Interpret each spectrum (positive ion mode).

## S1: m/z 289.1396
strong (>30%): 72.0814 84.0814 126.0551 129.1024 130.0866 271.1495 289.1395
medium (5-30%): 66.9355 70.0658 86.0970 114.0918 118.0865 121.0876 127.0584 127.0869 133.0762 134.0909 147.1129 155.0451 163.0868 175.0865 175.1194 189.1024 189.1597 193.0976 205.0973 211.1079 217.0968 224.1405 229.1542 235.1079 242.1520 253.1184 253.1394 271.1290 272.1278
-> C12H21N2O6+; most likely C12H20N2O6 as [M+H]+. No structure assigned. A better scan would help confirm this. Estimated probability 0.88. The spectrum may be mixed. Observed at 6.4 min. Energy setting: 35.
Structure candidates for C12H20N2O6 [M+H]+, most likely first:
4-[6-(2,3,4-trihydroxybutyl)pyrazin-2-yl]butane-1,2,3-triol, OCC(O)C(O)Cc1cncc(CC(O)C(O)CO)n1 (0.08)
4-[5-(2,3,4-trihydroxybutyl)pyrazin-2-yl]butane-1,2,3-triol, OCC(O)C(O)Cc1cnc(CC(O)C(O)CO)cn1 (in silico) (0.06)
1-[5-(3,4-dihydroxybutyl)pyrazin-2-yl]butane-1,2,3,4-tetrol, OCC(O)CCc1cnc(C(O)C(O)C(O)CO)cn1 (0.04)
none of these (0.82)
Fragment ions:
70.0658 = C4H8N+
72.0814 = C4H10N+
84.0814 = C5H10N+
86.0970 = C5H12N+
114.0918 = C6H12NO+
118.0865 = C5H12NO2+
126.0551 = C6H8NO2+
127.0869 = C6H11N2O+
129.1024 = C6H13N2O+
130.0866 = C6H12NO2+
133.0762 = C8H9N2+
147.1129 = C6H15N2O2+
155.0451 = C6H7N2O3+
163.0868 = C9H11N2O+
175.0865 = C10H11N2O+
189.1024 = C11H13N2O+
189.1597 = C9H21N2O2+ (C3O4 lost)
193.0976 = C10H13N2O2+ (C2H8O4 lost)
205.0973 = C11H13N2O2+ (CH8O4 lost)
211.1079 = C10H15N2O3+ (C2H6O3 lost)
217.0968 = C12H13N2O2+ (H8O4 lost)
235.1079 = C12H15N2O3+ (3 H2O lost)
253.1184 = C12H17N2O4+ (2 H2O lost)
271.1290 = C12H19N2O5+ (H2O lost)
289.1395 = C12H21N2O6+ (precursor)

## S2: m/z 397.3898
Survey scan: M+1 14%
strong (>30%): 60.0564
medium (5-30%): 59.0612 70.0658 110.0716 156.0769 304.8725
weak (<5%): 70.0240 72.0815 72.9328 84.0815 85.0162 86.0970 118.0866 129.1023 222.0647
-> Low-mass fragments fit 156.0769 C6H10N3O2+, 110.0716 C5H8N3+, 70.0658 C4H8N+. Formula: undetermined. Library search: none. Observed at 6.6 min. Energy setting: 35.

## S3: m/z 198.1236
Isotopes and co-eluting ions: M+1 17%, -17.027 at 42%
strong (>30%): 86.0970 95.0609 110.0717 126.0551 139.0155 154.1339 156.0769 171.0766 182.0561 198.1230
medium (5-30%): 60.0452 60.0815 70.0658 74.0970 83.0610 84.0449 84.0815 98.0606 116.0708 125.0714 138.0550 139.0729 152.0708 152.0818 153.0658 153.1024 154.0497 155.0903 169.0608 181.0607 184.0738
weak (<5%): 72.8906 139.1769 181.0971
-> The ion is C9H16N3O2+. Estimated probability 0.98. Observed at 6.6 min. Energy setting: 35.
Fragment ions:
60.0452 = C2H6NO+
60.0815 = C3H10N+
70.0658 = C4H8N+
74.0970 = C4H12N+
83.0610 = C4H7N2+
84.0449 = C4H6NO+
84.0815 = C5H10N+
86.0970 = C5H12N+
95.0609 = C5H7N2+
98.0606 = C5H8NO+
110.0717 = C5H8N3+ (C4H8O2 lost)
116.0708 = C5H10NO2+ (C4H6N2 lost)
125.0714 = C6H9N2O+ (C3H7NO lost)
126.0551 = C6H8NO2+ (C3H8N2 lost)
138.0550 = C7H8NO2+ (C2H8N2 lost)
152.0708 = C8H10NO2+ (CH6N2 lost)
152.0818 = C7H10N3O+ (C2H6O lost)
153.0658 = C7H9N2O2+ (C2H7N lost)
153.1024 = C8H13N2O+ (CH3NO lost)
154.1339 = C8H16N3+ (CO2 lost)
156.0769 = C6H10N3O2+ (C3H6 lost)
181.0971 = C9H13N2O2+ (NH3 lost)
198.1230 = C9H16N3O2+ (precursor)

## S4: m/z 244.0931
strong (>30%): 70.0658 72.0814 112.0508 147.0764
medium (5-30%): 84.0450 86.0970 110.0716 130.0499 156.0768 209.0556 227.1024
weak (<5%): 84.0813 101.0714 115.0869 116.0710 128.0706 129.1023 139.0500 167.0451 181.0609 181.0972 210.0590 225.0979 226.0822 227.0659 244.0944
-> Mass differences fit C5H8O4 to 112.0508. Tentative formulas, best first: C9H14N3O5+ (score 0.84, explains 89%). Top candidate: [M+H]+ of C9H13N3O5. If C9H14N3O5+: peaks explained: 209.0556 C9H9N2O4+, 156.0768 C6H10N3O2+, 147.0764 C5H11N2O3+, 130.0499 C5H8NO3+, 112.0508 C4H6N3O+, 110.0716 C5H8N3+, 86.0970 C5H12N+, 84.0813 C5H10N+, 84.0450 C4H6NO+, 72.0814 C4H10N+, 70.0658 C4H8N+. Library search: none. The spectrum may be mixed. Observed at 6.7 min. Energy setting: 35.

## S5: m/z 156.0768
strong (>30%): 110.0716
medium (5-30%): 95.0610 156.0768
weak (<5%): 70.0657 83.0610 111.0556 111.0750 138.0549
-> Likely histidine, NC(Cc1c[nH]cn1)C(=O)O or a close isomer (C6H9N3O2, [M+H]+). Estimated probability 0.80. Observed at 6.7 min. Energy setting: 35.
Structure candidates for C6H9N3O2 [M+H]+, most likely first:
histidine, NC(Cc1c[nH]cn1)C(=O)O (0.44)
none of these (0.56)
Fragment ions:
95.0610 = C5H7N2+ (CH3NO2 lost)
110.0716 = C5H8N3+ (CH2O2 lost)
111.0556 = C5H7N2O+ (CH3NO lost)
156.0768 = C6H10N3O2+ (precursor)

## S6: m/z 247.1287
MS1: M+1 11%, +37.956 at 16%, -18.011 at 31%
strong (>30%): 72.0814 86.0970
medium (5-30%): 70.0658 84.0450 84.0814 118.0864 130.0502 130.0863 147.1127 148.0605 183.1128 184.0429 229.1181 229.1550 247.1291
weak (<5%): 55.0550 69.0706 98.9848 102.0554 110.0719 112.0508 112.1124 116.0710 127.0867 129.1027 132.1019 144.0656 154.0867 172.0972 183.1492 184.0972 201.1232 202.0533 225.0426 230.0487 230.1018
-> C10H19N2O5+; most likely C10H18N2O5 as [M+H]+. No structure assigned. Class: Carboxylic acids and derivatives. Estimated probability 0.96. Observed at 6.8 min. Energy setting: 35.
Structure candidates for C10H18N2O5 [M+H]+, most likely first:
Ile-Asp, CCC(C)C(N)C(=O)NC(CC(=O)O)C(=O)O (0.13)
Leu-Asp, CC(C)CC(N)C(=O)NC(CC(=O)O)C(=O)O (0.11)
Asp-Ile, CCC(C)C(NC(=O)C(N)CC(=O)O)C(=O)O (0.07)
none of these (0.69)
Fragment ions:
70.0658 = C4H8N+
72.0814 = C4H10N+
84.0450 = C4H6NO+
84.0814 = C5H10N+
86.0970 = C5H12N+
112.1124 = C7H14N+
116.0710 = C5H10NO2+
118.0864 = C5H12NO2+
130.0502 = C5H8NO3+
130.0863 = C6H12NO2+
147.1127 = C6H15N2O2+
148.0605 = C5H10NO4+ (C5H9NO lost)
183.1128 = C9H15N2O2+ (CH2O2 + H2O lost)
229.1181 = C10H17N2O4+ (H2O lost)
247.1291 = C10H19N2O5+ (precursor)

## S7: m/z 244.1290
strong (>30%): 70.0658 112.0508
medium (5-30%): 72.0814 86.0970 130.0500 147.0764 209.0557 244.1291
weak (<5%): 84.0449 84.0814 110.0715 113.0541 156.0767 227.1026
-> Likely Pro-Gln, NC(=O)CCC(NC(=O)C1CCCN1)C(=O)O or a close isomer (C10H17N3O4, [M+H]+). Estimated probability 0.85. The spectrum may be mixed. Observed at 6.8 min. Energy setting: 35.
Structure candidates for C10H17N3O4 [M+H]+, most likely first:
Pro-Gln, NC(=O)CCC(NC(=O)C1CCCN1)C(=O)O (0.85)
none of these (0.15)
Fragment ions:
70.0658 = C4H8N+
72.0814 = C4H10N+
86.0970 = C5H12N+
110.0715 = C5H8N3+
112.0508 = C4H6N3O+
130.0500 = C5H8NO3+
147.0764 = C5H11N2O3+ (C5H7NO lost)
244.1291 = C10H18N3O4+ (precursor)

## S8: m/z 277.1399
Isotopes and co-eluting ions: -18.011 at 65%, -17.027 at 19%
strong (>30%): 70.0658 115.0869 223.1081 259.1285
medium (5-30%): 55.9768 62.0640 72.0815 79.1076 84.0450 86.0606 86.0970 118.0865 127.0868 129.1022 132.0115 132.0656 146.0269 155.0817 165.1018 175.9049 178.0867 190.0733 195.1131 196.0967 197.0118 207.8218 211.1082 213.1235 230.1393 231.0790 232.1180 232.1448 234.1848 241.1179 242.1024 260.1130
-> Mass differences fit NH3 to 260.1130, 3 H2O to 223.1081, CH2O2 + H2O to 213.1235, C6H10O5 to 115.0869. Tentative formulas, best first: C11H21N2O6+ (score 0.68, explains 59%). Top candidate: [M+H]+ of C11H20N2O6. If C11H21N2O6+: peaks explained: 260.1130 C11H18NO6+, 259.1285 C11H19N2O5+, 242.1024 C11H16NO5+, 241.1179 C11H17N2O4+, 232.1180 C10H18NO5+, 223.1081 C11H15N2O3+, 213.1235 C10H17N2O3+, 211.1082 C10H15N2O3+, 196.0967 C10H14NO3+, 195.1131 C10H15N2O2+, 178.0867 C10H12NO2+, 165.1018 C9H13N2O+, 155.0817 C7H11N2O2+, 132.0656 C5H10NO3+, 129.1022 C6H13N2O+, 127.0868 C6H11N2O+, 118.0865 C5H12NO2+, 115.0869 C5H11N2O+, 86.0970 C5H12N+, 86.0606 C4H8NO+, 84.0450 C4H6NO+, 72.0815 C4H10N+, 70.0658 C4H8N+. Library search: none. Observed at 6.8 min. Energy setting: 35.

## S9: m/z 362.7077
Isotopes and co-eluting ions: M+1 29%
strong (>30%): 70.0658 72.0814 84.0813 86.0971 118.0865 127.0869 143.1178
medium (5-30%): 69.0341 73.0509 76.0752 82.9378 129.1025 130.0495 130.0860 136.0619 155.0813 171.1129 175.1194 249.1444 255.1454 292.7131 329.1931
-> Low-mass fragments fit 143.1178 C7H15N2O+, 136.0619 C5H6N5+, 129.1025 C6H13N2O+, 127.0869 C6H11N2O+, 118.0865 C5H12NO2+, 86.0971 C5H12N+, 84.0813 C5H10N+, 72.0814 C4H10N+, 70.0658 C4H8N+, 69.0341 C4H5O+. Commonly read as 136.0619 (protonated adenine), 86.0971 (leucine or isoleucine immonium), 84.0813 (lysine or pipecolate immonium), though other structures fit. Formula: undetermined. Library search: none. Observed at 6.8 min. Energy setting: 35.

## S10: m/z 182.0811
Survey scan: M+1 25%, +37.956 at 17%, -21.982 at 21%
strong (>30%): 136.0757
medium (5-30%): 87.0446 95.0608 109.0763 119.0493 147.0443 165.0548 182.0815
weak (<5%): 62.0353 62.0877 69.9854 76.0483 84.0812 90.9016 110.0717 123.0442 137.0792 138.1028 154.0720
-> C9H12NO3+; most likely C9H11NO3 as [M+H]+. No structure assigned. Estimated probability 0.88. Observed at 6.8 min. Energy setting: 35.
Structure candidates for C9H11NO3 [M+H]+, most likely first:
o-Tyrosine, NC(Cc1ccccc1O)C(=O)O (0.39)
3-Hydroxyphenylalanine, NC(Cc1cccc(O)c1)C(=O)O (0.06)
Tyrosine, NC(Cc1ccc(O)cc1)C(=O)O (0.04)
none of these (0.51)
Fragment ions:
84.0812 = C5H10N+ (C4H2O3 lost)
87.0446 = C4H7O2+ (C5H5NO lost)
119.0493 = C8H7O+ (CH5NO2 lost)
136.0757 = C8H10NO+ (CH2O2 lost)
147.0443 = C9H7O2+ (H2O + NH3 lost)
165.0548 = C9H9O3+ (NH3 lost)
182.0815 = C9H12NO3+ (precursor)

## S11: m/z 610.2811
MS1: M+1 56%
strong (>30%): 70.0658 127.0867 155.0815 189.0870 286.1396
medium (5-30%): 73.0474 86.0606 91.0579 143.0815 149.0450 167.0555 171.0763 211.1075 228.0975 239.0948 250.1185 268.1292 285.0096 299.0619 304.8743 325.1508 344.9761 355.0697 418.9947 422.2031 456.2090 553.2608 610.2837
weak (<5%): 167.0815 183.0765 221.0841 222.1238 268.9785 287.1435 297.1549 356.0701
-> Tentatively NCC(=O)N1CCCC1C(=O)N1CC(O)CC1C(=O)NCC(=O)N1CCCC1C(=O)N1CC(O)CC1C(=O)NCC(=O)O or a related isomer (C26H39N7O10, [M+H]+). Estimated probability 0.51. Observed at 6.9 min. Energy setting: 35.
Structure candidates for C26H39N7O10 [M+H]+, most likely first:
NCC(=O)N1CCCC1C(=O)N1CC(O)CC1C(=O)NCC(=O)N1CCCC1C(=O)N1CC(O)CC1C(=O)NCC(=O)O (0.39)
none of these (0.61)
Fragment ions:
70.0658 = C4H8N+
86.0606 = C4H8NO+
127.0867 = C6H11N2O+
143.0815 = C6H11N2O2+
149.0450 = C5H9O5+
155.0815 = C7H11N2O2+
167.0555 = C5H11O6+
171.0763 = C7H11N2O3+
189.0870 = C7H13N2O4+
211.1075 = C10H15N2O3+
222.1238 = C11H16N3O2+
228.0975 = C9H14N3O4+
239.0948 = C15H13NO2+•
250.1185 = C12H16N3O3+
268.1292 = C12H18N3O4+
286.1396 = C12H20N3O5+
297.1549 = C12H25O8+
456.2090 = C19H30N5O8+
610.2837 = C26H40N7O10+ (precursor)

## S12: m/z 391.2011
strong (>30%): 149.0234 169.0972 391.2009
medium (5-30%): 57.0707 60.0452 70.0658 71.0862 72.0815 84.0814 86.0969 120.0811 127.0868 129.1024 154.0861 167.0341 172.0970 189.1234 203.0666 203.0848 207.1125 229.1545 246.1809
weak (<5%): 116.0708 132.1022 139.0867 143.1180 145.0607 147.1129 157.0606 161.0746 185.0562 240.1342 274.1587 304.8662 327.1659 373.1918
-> Low-mass fragments fit 172.0970 C8H14NO3+, 169.0972 C8H13N2O2+, 129.1024 C6H13N2O+, 127.0868 C6H11N2O+, 120.0811 C8H10N+, 86.0969 C5H12N+, 84.0814 C5H10N+, 72.0815 C4H10N+, 71.0862 C5H11+, 70.0658 C4H8N+. Commonly read as 86.0969 (leucine or isoleucine immonium), 70.0658 (proline immonium), though other structures fit. Formula: undetermined. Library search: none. The spectrum may be mixed. Observed at 6.9 min. Energy setting: 35.

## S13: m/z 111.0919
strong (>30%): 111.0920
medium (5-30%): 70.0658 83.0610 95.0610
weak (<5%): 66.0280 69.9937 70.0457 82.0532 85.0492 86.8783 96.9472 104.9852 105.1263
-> Tentative composition C6H11N2+. Estimated probability 0.59. Observed at 7.1 min. Energy setting: 35.
Structure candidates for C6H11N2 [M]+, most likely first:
1-Ethyl-3-methylimidazolium, CCn1cc[n+](C)c1 (0.30)
none of these (0.70)
Fragment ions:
70.0658 = C4H8N+ (C2H3N lost)
83.0610 = C4H7N2+ (C2H4 lost)
95.0610 = C5H7N2+ (CH4 lost)
111.0920 = C6H11N2+ (precursor)

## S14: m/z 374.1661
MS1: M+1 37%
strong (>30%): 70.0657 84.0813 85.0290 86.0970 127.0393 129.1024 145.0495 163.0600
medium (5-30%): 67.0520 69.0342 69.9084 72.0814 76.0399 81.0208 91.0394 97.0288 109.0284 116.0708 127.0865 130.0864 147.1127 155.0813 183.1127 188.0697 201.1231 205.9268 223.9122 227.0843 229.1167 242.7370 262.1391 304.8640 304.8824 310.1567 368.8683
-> Low-mass fragments fit 147.1127 C6H15N2O2+, 130.0864 C6H12NO2+, 129.1024 C6H13N2O+, 127.0865 C6H11N2O+, 127.0393 C6H7O3+, 116.0708 C5H10NO2+, 109.0284 C6H5O2+, 97.0288 C5H5O2+, 91.0394 C3H7O3+, 86.0970 C5H12N+, 85.0290 C4H5O2+, 84.0813 C5H10N+, 76.0399 C2H6NO2+, 72.0814 C4H10N+, 70.0657 C4H8N+, 69.0342 C4H5O+. Commonly read as 86.0970 (leucine or isoleucine immonium), 84.0813 (lysine or pipecolate immonium), 70.0657 (proline immonium), though other structures fit. Formula: undetermined. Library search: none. Observed at 7.1 min. Energy setting: 35.

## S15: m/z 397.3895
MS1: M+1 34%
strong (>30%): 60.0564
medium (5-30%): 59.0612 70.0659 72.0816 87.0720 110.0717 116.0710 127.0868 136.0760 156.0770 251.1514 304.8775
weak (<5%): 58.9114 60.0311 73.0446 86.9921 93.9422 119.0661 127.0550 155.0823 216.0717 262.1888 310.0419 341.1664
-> Low-mass fragments fit 156.0770 C6H10N3O2+, 136.0760 C8H10NO+, 127.0868 C6H11N2O+, 116.0710 C5H10NO2+, 110.0717 C5H8N3+. Commonly read as 110.0717 (histidine immonium), though other structures fit. Formula: undetermined. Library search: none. Observed at 7.2 min. Energy setting: 35.

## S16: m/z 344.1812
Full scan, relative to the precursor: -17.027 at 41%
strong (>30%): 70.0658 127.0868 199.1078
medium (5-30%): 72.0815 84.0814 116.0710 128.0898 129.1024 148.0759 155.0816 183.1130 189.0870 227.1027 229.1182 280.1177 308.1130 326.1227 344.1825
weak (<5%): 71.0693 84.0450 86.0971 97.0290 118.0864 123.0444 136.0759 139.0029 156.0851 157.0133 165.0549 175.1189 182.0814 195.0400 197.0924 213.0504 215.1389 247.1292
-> Likely Pro-Glu-Val, CC(C)C(NC(=O)C(CCC(=O)O)NC(=O)C1CCCN1)C(=O)O or a close isomer (C15H25N3O6, [M+H]+). Estimated probability 0.71. Observed at 7.2 min. Energy setting: 35.
Structure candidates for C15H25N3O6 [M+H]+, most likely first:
Pro-Glu-Val, CC(C)C(NC(=O)C(CCC(=O)O)NC(=O)C1CCCN1)C(=O)O (0.71)
none of these (0.29)
Fragment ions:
70.0658 = C4H8N+
72.0815 = C4H10N+
84.0814 = C5H10N+
86.0971 = C5H12N+
116.0710 = C5H10NO2+
127.0868 = C6H11N2O+
129.1024 = C6H13N2O+
136.0759 = C8H10NO+
148.0759 = C9H10NO+
155.0816 = C7H11N2O2+
182.0814 = C9H12NO3+
183.1130 = C9H15N2O2+
189.0870 = C7H13N2O4+
199.1078 = C9H15N2O3+
227.1027 = C10H15N2O4+
229.1182 = C10H17N2O4+
280.1177 = C14H18NO5+ (CH8N2O lost)
344.1825 = C15H26N3O6+ (precursor)

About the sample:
Source: Bacteroides fragilis
Mass spectrometer: Thermo Q-Exactive HF
Sample metadata: time: 24 h; method: HILIC-HRMS; material: microbial cells; treatment: 13C-labelled inulin tracer; strain: ATCC 25285; sample source: Bacteroides fragilis cells
Data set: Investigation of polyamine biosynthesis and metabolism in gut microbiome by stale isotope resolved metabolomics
